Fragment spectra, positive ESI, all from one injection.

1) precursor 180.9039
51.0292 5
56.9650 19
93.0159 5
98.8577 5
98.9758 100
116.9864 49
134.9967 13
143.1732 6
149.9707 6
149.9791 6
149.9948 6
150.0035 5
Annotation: Reads as inorganic or metal-containing ion. (p = 0.80) The spectrum may be mixed. RT = 8.0 min CE 35.

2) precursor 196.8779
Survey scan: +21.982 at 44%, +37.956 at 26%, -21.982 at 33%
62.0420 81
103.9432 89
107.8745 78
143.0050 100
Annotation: Reads as inorganic or metal-containing ion. This scan alone may not settle the call. (p = 0.78). RT = 8.0 min CE 35.

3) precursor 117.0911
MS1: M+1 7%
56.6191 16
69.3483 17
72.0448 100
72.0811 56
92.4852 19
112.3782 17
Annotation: Tentative composition C6H13O2+. Possibly formed in the source. Some main peaks are unassigned, so the spectrum may be mixed. RT = 8.0 min CE 35.

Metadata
Source: Vibrio cholerae
Acquired on: Thermo Fusion Orbitrap
Material: bacterial cells
Strain: N16961 background
Method: hilic pos
Sample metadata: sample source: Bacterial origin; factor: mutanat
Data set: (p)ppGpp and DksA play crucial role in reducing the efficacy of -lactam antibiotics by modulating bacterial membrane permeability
